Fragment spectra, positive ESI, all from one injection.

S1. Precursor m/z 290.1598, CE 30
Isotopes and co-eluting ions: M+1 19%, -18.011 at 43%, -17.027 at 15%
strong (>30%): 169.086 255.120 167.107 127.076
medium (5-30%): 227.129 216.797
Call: C13H24NO6+; most likely C13H20O6 as [M+NH4]+. No structure assigned. RT 3.6 min.
Annotated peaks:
127.076 C7H11O2+
167.107 C10H15O2+
169.086 C9H13O3+

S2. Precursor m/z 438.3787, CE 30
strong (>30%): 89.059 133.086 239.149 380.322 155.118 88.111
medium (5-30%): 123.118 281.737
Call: Small ions: 155.118 C8H15N2O+, 133.086 C6H13O3+, 89.059 C4H9O2+, 88.111 C5H14N+. Often a marker: 133.086 (polyethylene glycol unit), 89.059 (polyethylene glycol unit); isomers are possible. The spectrum may be mixed. RT 3.6 min.

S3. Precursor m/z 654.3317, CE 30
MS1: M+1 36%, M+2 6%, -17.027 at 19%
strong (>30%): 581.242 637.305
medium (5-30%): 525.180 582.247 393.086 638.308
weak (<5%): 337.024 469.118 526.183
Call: Tentatively CC(C)(C)c1ccc(OP2(=O)OCC3(CO2)COP(=O)(Oc2ccc(C(C)(C)C)cc2C(C)(C)C)OC3)c(C(C)(C)C)c1 or a related isomer (C33H50O8P2, [M+NH4]+). This scan alone may not settle the call. RT 3.6 min.
Annotated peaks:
337.024 C11H15O8P2+
393.086 C15H23O8P2+
525.180 C25H35O8P2+
581.242 C29H43O8P2+ loss of C4H11N
637.305 C33H51O8P2+ loss of NH3
Ranked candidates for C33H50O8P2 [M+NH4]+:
CC(C)(C)c1ccc(OP2(=O)OCC3(CO2)COP(=O)(Oc2ccc(C(C)(C)C)cc2C(C)(C)C)OC3)c(C(C)(C)C)c1 (0.36)
CC(C)(C)c1cccc(C(C)(C)C)c1OP1(=O)OCC2(CO1)COP(=O)(Oc1c(C(C)(C)C)cccc1C(C)(C)C)OC2 (in silico) (0.05)
other (0.59)

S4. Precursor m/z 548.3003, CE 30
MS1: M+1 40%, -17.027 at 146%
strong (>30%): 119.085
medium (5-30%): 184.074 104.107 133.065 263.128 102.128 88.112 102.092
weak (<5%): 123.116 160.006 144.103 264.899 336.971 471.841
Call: Small ions: 119.085 C9H11+, 104.107 C5H14NO+, 102.128 C6H16N+, 102.092 C5H12NO+, 88.112 C5H14N+. Often a marker: 104.107 (choline); isomers are possible. RT 3.6 min.

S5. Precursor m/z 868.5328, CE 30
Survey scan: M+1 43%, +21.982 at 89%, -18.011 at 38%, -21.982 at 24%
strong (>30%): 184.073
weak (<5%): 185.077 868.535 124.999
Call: Best ion formula, uncertain: C46H79NO12P+. RT 3.6 min.
Annotated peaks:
184.073 C5H15NO4P+
868.535 precursor

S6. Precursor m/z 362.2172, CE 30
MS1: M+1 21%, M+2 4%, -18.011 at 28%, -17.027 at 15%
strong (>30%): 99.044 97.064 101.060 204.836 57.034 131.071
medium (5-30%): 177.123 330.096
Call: Ion formula C17H32NO7+; adduct and structure open. This scan alone may not settle the call. RT 3.6 min.
Annotated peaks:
57.034 C3H5O+
97.064 C6H9O+
99.044 C5H7O2+
101.060 C5H9O2+
Ranked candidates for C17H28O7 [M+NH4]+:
[6-oxo-6-(2-prop-2-enoyloxyethoxy)hexyl] 6-hydroxyhexanoate, C=CC(=O)OCCOC(=O)CCCCCOC(=O)CCCCCO (0.10)
C=CC(=O)OCCCOC(C1COC(C)(C)O1)C1COC(C)(C)O1 (0.04)
other (0.86)

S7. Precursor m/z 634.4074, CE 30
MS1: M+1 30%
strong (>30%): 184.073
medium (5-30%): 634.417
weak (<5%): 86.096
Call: A weak lead: PC 24:2;O, C32H60NO9P, [M+H]+. RT 3.6 min.
Annotated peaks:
184.073 C5H15NO4P+

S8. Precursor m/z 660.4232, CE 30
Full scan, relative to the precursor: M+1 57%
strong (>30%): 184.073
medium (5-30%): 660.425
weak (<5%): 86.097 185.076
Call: A weak lead: PS O-28:3, C34H62NO9P, [M+H]+. This scan alone may not settle the call. RT 3.6 min.
Annotated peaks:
184.073 C5H15NO4P+
660.425 precursor

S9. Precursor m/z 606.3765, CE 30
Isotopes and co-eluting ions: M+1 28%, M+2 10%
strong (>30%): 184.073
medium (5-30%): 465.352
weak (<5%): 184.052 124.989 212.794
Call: Best ion formula, uncertain: C30H57NO9P+. RT 3.6 min.
Annotated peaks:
184.073 C5H15NO4P+

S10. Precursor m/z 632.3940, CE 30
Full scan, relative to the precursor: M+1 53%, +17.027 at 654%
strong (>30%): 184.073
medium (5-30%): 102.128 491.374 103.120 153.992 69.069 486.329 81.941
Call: Losses from the precursor: C2H8NO4P to 491.374. Small ions: 102.128 C6H16N+, 69.069 C5H9+. RT 3.6 min.

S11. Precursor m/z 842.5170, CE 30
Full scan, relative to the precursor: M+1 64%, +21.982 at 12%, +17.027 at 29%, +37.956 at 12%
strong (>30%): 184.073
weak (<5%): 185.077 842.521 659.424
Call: Best ion formula, uncertain: C44H77NO12P+. RT 3.6 min.
Annotated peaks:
184.073 C5H15NO4P+
842.521 precursor
Ranked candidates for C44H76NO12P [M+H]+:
CCCCCC(O)C=CC1C(O)CC(O)C1CC=CCC(=O)OCC(COP(=O)([O-])OCC[N+](C)(C)C)OC(=O)CCCCCCCCc1oc(CCC)c(C)c1C (0.13)
CCCCCC(O)C=CC1C(O)CC(O)C1CC=CCC(=O)OC(COC(=O)CCCCCCCCc1oc(CCC)c(C)c1C)COP(=O)([O-])OCC[N+](C)(C)C (0.11)
other (0.76)

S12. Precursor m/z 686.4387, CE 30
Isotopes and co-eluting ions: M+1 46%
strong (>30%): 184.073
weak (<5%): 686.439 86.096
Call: Likely the lipid PS O-30:4 (C36H64NO9P, [M+H]+). RT 3.6 min.
Annotated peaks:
184.073 C5H15NO4P+
686.439 precursor

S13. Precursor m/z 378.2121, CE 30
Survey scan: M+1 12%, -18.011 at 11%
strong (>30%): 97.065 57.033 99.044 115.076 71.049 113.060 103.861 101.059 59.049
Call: C17H32NO8+; most likely C17H28O8 as [M+NH4]+. No structure assigned. RT 3.6 min.
Annotated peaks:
57.033 C3H5O+
59.049 C3H7O+
71.049 C4H7O+
97.065 C6H9O+
99.044 C5H7O2+
101.059 C5H9O2+
113.060 C6H9O2+
115.076 C6H11O2+
Ranked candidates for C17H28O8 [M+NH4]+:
C(OCC(COCC1CO1)(COCC1CO1)COCC1CO1)C1CO1 (0.28)
CCC(=O)OCC(COC(=O)CC)(COC(=O)CC)COC(=O)CC (0.05)
other (0.67)

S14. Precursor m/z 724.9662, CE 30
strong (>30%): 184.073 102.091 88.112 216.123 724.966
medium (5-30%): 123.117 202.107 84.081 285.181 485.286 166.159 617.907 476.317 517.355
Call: Reads as multiply charged ion. This ion alone may not settle the call. The spectrum may be mixed. RT 3.6 min.

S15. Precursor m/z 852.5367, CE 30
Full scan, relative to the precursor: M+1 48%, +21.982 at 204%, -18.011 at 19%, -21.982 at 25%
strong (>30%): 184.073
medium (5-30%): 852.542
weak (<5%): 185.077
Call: Best ion formula, uncertain: C46H79NO11P+. RT 3.6 min.
Annotated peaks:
184.073 C5H15NO4P+
852.542 precursor

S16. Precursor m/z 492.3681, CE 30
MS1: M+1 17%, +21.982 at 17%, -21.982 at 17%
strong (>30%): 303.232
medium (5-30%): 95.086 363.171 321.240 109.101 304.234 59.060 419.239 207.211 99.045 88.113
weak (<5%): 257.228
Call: Best ion formula, uncertain: C29H50NO5+. RT 3.6 min.
Annotated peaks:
88.113 C5H14N+
95.086 C7H11+
99.045 C5H7O2+
109.101 C8H13+
207.211 C15H27+
303.232 C20H31O2+

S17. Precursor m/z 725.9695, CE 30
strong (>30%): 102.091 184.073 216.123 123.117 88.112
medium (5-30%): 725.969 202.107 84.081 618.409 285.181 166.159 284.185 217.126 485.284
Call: Small ions: 166.159 C11H20N+, 123.117 C9H15+, 102.091 C5H12NO+, 88.112 C5H14N+, 84.081 C5H10N+. Often a marker: 84.081 (lysine or pipecolate immonium); isomers are possible. The spectrum may be mixed. RT 3.6 min.

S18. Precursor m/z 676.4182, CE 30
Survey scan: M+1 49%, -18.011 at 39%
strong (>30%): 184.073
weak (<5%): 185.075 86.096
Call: Likely the lipid PC 26:3;O2 (C34H62NO10P, [M+H]+). RT 3.6 min.
Annotated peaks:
184.073 C5H15NO4P+

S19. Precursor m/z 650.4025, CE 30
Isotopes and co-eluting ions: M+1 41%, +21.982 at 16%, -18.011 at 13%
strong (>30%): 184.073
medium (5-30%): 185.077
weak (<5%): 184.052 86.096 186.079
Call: Likely the lipid PC 24:2;O2 (C32H61NO10P, [M]+). RT 3.6 min.
Annotated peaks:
184.073 C5H15NO4P+

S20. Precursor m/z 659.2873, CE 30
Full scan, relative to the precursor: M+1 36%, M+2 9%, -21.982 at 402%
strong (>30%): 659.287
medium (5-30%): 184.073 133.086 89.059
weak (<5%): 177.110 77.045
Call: Small ions: 133.086 C6H13O3+, 89.059 C4H9O2+. Often a marker: 133.086 (polyethylene glycol unit), 89.059 (polyethylene glycol unit); isomers are possible. RT 3.6 min.

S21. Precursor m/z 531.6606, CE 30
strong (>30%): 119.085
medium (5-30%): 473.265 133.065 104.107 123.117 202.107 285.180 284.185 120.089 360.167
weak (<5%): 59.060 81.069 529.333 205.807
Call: Small ions: 123.117 C9H15+, 119.085 C9H11+, 104.107 C5H14NO+. Often a marker: 104.107 (choline); isomers are possible. The spectrum may be mixed. RT 3.6 min.

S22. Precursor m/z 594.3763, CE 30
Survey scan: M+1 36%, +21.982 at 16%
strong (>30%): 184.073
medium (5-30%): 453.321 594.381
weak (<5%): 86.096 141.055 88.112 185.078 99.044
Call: A weak lead: PC 21:1;O, C29H56NO9P, [M+H]+. RT 3.6 min.
Annotated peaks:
184.073 C5H15NO4P+
453.321 C26H45O6+
594.381 precursor

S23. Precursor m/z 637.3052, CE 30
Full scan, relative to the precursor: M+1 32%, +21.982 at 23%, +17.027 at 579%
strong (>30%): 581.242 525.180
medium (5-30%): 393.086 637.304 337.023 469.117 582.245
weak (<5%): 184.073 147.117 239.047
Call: Best ion formula, uncertain: C33H51O8P2+. RT 3.6 min.
Annotated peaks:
337.023 C11H15O8P2+
393.086 C15H23O8P2+
469.117 C21H27O8P2+
525.180 C25H35O8P2+
581.242 C29H43O8P2+ loss of C4H8
637.304 precursor
Ranked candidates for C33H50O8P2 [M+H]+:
CC(C)(C)c1ccc(OP2(=O)OCC3(CO2)COP(=O)(Oc2ccc(C(C)(C)C)cc2C(C)(C)C)OC3)c(C(C)(C)C)c1 (0.47)
other (0.53)

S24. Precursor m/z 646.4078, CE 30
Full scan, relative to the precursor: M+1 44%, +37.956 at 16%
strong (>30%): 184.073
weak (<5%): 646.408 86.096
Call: Best ion formula, uncertain: C33H61NO9P+. RT 3.6 min.
Annotated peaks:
184.073 C5H15NO4P+
646.408 precursor

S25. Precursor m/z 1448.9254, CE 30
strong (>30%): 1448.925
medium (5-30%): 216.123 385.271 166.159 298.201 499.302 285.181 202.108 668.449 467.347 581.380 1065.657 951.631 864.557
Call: Small ions: 166.159 C11H20N+. RT 3.6 min.

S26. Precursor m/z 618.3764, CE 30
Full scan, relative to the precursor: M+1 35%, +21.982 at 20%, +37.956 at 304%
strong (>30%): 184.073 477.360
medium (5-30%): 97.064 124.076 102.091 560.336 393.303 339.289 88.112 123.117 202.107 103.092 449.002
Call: Best ion formula, uncertain: C31H57NO9P+. This scan alone may not settle the call. RT 3.6 min.
Annotated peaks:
88.112 C5H14N+
97.064 C6H9O+
102.091 C5H12NO+
123.117 C9H15+
124.076 C7H10NO+
184.073 C5H15NO4P+
202.107 C9H16NO4+
339.289 C21H39O3+

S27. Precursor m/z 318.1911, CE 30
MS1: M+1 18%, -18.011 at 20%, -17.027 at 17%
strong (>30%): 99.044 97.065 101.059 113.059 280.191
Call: Best ion formula, uncertain: C15H28NO6+. RT 3.6 min.
Annotated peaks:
97.065 C6H9O+
99.044 C5H7O2+
101.059 C5H9O2+
113.059 C6H9O2+

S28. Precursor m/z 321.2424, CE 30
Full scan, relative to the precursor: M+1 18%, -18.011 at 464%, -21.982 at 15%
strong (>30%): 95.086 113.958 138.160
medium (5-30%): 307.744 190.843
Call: Best ion formula, uncertain: C20H33O3+. Much of the strong signal is not assigned to this ion. RT 3.7 min.

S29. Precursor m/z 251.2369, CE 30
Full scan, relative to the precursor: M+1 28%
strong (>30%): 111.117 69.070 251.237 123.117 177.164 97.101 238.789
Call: Best ion formula, uncertain: C17H31O+. RT 3.7 min.
Annotated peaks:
69.070 C5H9+
97.101 C7H13+
111.117 C8H15+
123.117 C9H15+
177.164 C13H21+ loss of C4H10O
251.237 precursor

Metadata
Organism or sample type: Caenorhabditis elegans
Acquired on: Thermo Orbitrap ID-X Tribrid
Time: day 1 adult
Material: whole worms (day 1 adults)
Genotype: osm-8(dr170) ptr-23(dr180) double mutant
Method: positive mode lipidomics, C18
Medium: NGM plates with OP50, 51 mM NaCl
Sample metadata: sample source: C.Elegans tissue
Dataset: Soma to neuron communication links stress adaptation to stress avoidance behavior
